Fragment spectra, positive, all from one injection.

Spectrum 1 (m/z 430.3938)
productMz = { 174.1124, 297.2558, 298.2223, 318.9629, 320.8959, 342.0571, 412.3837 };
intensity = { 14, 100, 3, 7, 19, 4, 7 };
Ion formula C25H52NO4+; adduct and structure open. This scan alone may not settle the call. Much of the strong signal is not assigned to this ion. Retention time: 2714 s.

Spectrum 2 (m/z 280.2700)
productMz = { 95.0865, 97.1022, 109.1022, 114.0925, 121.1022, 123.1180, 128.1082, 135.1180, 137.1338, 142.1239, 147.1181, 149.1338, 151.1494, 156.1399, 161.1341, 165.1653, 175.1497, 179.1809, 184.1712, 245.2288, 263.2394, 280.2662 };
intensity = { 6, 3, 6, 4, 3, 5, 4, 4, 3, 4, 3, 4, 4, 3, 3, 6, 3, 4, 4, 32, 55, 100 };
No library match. Formula: undetermined. Retention time: 2793 s.

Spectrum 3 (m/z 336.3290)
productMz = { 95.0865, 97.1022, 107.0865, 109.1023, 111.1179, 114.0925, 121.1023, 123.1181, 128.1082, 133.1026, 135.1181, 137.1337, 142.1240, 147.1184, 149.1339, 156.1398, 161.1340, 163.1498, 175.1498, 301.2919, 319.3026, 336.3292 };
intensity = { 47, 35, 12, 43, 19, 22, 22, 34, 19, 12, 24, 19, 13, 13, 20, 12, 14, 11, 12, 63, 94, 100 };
A weak lead: FA 22:2 amide, C22H41NO, [M+H]+. Estimated probability 0.81. Retention time: 2681 s.
Peaks: m/z 336.3292 precursor | m/z 319.3026 C22H39O+ (loss of NH3) | m/z 301.2919 C22H37+ (loss of H2O + NH3) | m/z 175.1498 C13H19+ | m/z 163.1498 C12H19+ | m/z 161.1340 C12H17+ | m/z 156.1398 C9H18NO+ | m/z 149.1339 C11H17+ | m/z 147.1184 C11H15+ | m/z 142.1240 C8H16NO+ | m/z 137.1337 C10H17+ | m/z 135.1181 C10H15+ | m/z 133.1026 C10H13+ | m/z 128.1082 C7H14NO+ | m/z 123.1181 C9H15+ | m/z 121.1023 C9H13+ | m/z 114.0925 C6H12NO+ | m/z 111.1179 C8H15+ | m/z 109.1023 C8H13+ | m/z 107.0865 C8H11+ | m/z 97.1022 C7H13+ | m/z 95.0865 C7H11+

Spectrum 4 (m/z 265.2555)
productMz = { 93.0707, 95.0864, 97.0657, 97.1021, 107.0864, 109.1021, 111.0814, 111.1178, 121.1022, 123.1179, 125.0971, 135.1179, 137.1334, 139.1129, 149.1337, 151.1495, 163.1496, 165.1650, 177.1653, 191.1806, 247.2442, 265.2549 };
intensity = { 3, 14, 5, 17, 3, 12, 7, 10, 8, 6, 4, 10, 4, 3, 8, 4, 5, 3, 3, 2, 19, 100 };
Ion formula C18H33O+; adduct and structure open. Estimated probability 1.00. Retention time: 2804 s.
Peaks: m/z 265.2549 precursor | m/z 247.2442 C18H31+ (loss of H2O) | m/z 191.1806 C14H23+ (loss of C4H10O) | m/z 177.1653 C13H21+ (loss of C5H12O) | m/z 165.1650 C12H21+ | m/z 163.1496 C12H19+ | m/z 151.1495 C11H19+ | m/z 149.1337 C11H17+ | m/z 139.1129 C9H15O+ | m/z 137.1334 C10H17+ | m/z 135.1179 C10H15+ | m/z 125.0971 C8H13O+ | m/z 123.1179 C9H15+ | m/z 121.1022 C9H13+ | m/z 111.1178 C8H15+ | m/z 111.0814 C7H11O+ | m/z 109.1021 C8H13+ | m/z 107.0864 C8H11+ | m/z 97.1021 C7H13+ | m/z 97.0657 C6H9O+ | m/z 95.0864 C7H11+ | m/z 93.0707 C7H9+

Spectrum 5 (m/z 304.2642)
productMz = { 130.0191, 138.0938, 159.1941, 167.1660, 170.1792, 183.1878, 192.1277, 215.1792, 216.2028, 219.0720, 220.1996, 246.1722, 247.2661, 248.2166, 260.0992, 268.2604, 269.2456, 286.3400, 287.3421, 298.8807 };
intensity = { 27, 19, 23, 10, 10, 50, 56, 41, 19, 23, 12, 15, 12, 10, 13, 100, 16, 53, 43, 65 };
Ion formula C18H35NNaO+; adduct and structure open. Another ion of the same compound would help confirm this. Retention time: 2725 s.

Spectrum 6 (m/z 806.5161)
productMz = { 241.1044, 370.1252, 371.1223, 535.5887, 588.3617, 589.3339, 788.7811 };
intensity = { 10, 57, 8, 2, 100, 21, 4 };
C48H69N3NaO6+; most likely C48H69N3O6 as [M+Na]+. No structure assigned. This scan alone may not settle the call. Estimated probability 0.75. Retention time: 2738 s.
Ranked candidates for C48H69N3O6 [M+Na]+: Irganox 3114, CC(C)(C)c1cc(Cn2c(=O)n(Cc3cc(C(C)(C)C)c(O)c(C(C)(C)C)c3)c(=O)n(Cc3cc(C(C)(C)C)c(O)c(C(C)(C)C)c3)c2=O)cc(C(C)(C)C)c1O 0.30 | not listed 0.70
Peaks: m/z 588.3617 C37H47N3NaO2+ | m/z 371.1223 C26H15N2O+ | m/z 370.1252 C27H16NO+

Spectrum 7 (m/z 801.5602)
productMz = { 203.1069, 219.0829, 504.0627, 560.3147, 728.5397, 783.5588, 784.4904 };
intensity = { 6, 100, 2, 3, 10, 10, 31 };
C48H73N4O6+; most likely C48H69N3O6 as [M+NH4]+. No structure assigned. Another ion of the same compound would help confirm this. Estimated probability 0.70. Retention time: 2686 s.
Peaks: m/z 219.0829 C16H11O+

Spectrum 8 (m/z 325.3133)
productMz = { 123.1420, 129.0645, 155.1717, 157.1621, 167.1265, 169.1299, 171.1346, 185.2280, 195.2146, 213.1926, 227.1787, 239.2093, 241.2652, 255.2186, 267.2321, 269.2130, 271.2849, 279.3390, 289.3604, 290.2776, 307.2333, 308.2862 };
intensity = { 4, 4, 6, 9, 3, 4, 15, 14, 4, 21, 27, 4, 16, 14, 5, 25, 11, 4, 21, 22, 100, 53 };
Ion formula C21H41O2+; adduct and structure open. This scan alone may not settle the call. Much of the strong signal is not assigned to this ion. Retention time: 2757 s.

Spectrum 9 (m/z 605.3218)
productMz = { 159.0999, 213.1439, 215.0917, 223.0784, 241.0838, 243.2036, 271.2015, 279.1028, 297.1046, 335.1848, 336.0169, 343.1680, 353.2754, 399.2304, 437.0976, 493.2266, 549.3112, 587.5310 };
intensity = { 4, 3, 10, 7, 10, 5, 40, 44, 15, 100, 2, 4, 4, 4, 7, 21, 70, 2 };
Ion formula C33H51O6P2+; adduct and structure open. This scan alone may not settle the call. Retention time: 2693 s.

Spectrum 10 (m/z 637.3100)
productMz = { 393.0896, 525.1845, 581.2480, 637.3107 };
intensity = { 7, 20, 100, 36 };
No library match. Ranked ion formulas (unconfirmed): C33H49O10S+, score 0.25. Losses from the precursor: C4H8 to 581.2480. Retention time: 2726 s.

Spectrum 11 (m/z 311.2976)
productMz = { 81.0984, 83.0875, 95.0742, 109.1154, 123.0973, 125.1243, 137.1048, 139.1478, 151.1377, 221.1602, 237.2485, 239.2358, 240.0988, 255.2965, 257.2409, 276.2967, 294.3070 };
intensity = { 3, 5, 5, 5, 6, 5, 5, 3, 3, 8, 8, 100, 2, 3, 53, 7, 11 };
Ion formula C20H39O2+; adduct and structure open. This scan alone may not settle the call. Retention time: 2716 s.

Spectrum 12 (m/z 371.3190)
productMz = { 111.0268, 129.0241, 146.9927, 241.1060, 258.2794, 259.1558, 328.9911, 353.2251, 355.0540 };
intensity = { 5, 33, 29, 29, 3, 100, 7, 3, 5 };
Ion formula C22H43O4+; adduct and structure open. This scan alone may not settle the call. Much of the strong signal is not assigned to this ion. Retention time: 2680 s.

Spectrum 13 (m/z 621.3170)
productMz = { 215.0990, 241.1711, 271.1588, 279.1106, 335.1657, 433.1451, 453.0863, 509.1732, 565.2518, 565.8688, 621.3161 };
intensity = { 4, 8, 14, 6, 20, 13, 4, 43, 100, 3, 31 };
C33H51O7P2+; most likely C33H50O7P2 as [M+H]+. No structure assigned. This scan alone may not settle the call. Estimated probability 0.89. Retention time: 2749 s.
Ranked candidates for C33H50O7P2 [M+H]+: CC(C)(C)c1ccc(OP2OCC3(CO2)COP(=O)(Oc2ccc(C(C)(C)C)cc2C(C)(C)C)OC3)c(C(C)(C)C)c1 0.29 | CC(C)(C)c1ccc(OP2(=O)OCC3(CO2)COP(=O)(c2ccc(C(C)(C)C)cc2C(C)(C)C)OC3)c(C(C)(C)C)c1 (in silico) 0.03 | not listed 0.68
Peaks: m/z 621.3161 precursor | m/z 565.2518 C29H43O7P2+ (loss of C4H8)

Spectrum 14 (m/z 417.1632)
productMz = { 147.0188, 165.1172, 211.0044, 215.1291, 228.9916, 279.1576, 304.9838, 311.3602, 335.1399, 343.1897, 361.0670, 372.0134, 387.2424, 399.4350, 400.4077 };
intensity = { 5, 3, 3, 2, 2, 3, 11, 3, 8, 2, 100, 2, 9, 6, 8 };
Ion formula C19H31O6P2+; adduct and structure open. This scan alone may not settle the call. Much of the strong signal is not assigned to this ion. Retention time: 2798 s.

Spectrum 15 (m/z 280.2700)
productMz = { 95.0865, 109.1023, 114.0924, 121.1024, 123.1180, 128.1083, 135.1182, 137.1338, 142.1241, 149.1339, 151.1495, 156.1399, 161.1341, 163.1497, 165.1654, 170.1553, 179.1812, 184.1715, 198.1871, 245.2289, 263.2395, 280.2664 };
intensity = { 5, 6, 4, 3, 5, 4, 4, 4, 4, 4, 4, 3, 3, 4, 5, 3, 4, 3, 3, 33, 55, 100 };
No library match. Formula: undetermined. Retention time: 2730 s.

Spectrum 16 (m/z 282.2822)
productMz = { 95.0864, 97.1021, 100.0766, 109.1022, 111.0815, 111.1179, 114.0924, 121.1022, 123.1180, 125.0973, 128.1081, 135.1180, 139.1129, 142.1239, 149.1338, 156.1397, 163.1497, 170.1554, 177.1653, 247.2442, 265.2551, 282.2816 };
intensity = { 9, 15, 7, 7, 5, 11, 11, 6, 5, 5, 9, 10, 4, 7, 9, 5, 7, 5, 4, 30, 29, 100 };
A weak lead: FA 18:1 amide, C18H35NO, [M+H]+. Estimated probability 0.53. Retention time: 2749 s.
Peaks: m/z 282.2816 precursor | m/z 265.2551 C18H33O+ (loss of NH3) | m/z 247.2442 C18H31+ (loss of H2O + NH3) | m/z 170.1554 C10H20NO+ | m/z 156.1397 C9H18NO+ | m/z 149.1338 C11H17+ | m/z 142.1239 C8H16NO+ | m/z 139.1129 C9H15O+ | m/z 135.1180 C10H15+ | m/z 128.1081 C7H14NO+ | m/z 125.0973 C8H13O+ | m/z 123.1180 C9H15+ | m/z 121.1022 C9H13+ | m/z 114.0924 C6H12NO+ | m/z 111.1179 C8H15+ | m/z 111.0815 C7H11O+ | m/z 109.1022 C8H13+ | m/z 100.0766 C5H10NO+ | m/z 97.1021 C7H13+ | m/z 95.0864 C7H11+

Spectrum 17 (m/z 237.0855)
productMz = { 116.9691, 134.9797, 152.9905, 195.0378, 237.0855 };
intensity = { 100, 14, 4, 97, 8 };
Probably not a sample metabolite as such: calcium adduct ion, CaC8H21O3S+. Estimated probability 0.93. Retention time: 2771 s.

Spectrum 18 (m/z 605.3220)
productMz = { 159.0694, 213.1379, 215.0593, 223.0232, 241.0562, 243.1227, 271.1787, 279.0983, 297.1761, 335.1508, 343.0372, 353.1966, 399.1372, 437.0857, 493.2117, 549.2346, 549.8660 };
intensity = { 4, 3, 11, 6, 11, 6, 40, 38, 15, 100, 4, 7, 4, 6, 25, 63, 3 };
Ion formula C33H51O6P2+; adduct and structure open. This scan alone may not settle the call. Retention time: 2756 s.

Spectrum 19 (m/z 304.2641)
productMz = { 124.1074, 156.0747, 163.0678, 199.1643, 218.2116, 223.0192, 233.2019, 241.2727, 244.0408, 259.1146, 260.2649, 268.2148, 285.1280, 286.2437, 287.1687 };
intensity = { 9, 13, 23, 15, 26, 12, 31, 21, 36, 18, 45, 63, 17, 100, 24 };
Ion formula C18H35NNaO+; adduct and structure open. Another ion of the same compound would help confirm this. Retention time: 2790 s.

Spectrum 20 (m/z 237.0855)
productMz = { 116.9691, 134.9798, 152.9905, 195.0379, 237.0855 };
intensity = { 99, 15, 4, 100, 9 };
Probably not a sample metabolite as such: calcium adduct ion, CaC8H21O3S+. Estimated probability 0.93. Retention time: 2706 s.

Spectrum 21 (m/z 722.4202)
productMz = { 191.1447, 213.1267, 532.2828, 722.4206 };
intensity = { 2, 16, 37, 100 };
C42H57N3NaO6+; most likely C42H57N3O6 as [M+Na]+. No structure assigned. Estimated probability 0.89. Retention time: 2678 s.
Ranked candidates for C42H57N3O6 [M+Na]+: Antioxidant TH-1790, Cc1cc(C(C)(C)C)c(O)c(C)c1Cn1c(=O)n(Cc2c(C)cc(C(C)(C)C)c(O)c2C)c(=O)n(Cc2c(C)cc(C(C)(C)C)c(O)c2C)c1=O 0.30 | CCc1cc(Cn2c(=O)n(Cc3cc(CC)c(O)c(C(C)(C)C)c3)c(=O)n(Cc3cc(CC)c(O)c(C(C)(C)C)c3)c2=O)cc(C(C)(C)C)c1O 0.04 | CC(C)c1cc(Cn2c(=O)n(Cc3cc(C(C)C)c(O)c(C(C)C)c3)c(=O)n(Cc3cc(C(C)C)c(O)c(C(C)C)c3)c2=O)cc(C(C)C)c1O 0.04 | not listed 0.62
Peaks: m/z 722.4206 precursor | m/z 532.2828 C29H39N3NaO5+ | m/z 213.1267 C13H18NaO+ | m/z 191.1447 C13H19O+

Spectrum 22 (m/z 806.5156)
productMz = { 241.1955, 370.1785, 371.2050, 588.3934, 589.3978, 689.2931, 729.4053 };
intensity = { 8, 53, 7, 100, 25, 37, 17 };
Ion formula probably C48H69N3NaO6+. This scan alone may not settle the call. Retention time: 2800 s.

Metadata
Organism: Mus musculus
MS platform: LTQ Orbitrap Velos
Preparation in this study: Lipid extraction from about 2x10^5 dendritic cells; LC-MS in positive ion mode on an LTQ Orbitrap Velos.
Treatment: mock inoculum
Method: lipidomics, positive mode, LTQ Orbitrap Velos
Material: dendritic cells
Time: 24 h
Data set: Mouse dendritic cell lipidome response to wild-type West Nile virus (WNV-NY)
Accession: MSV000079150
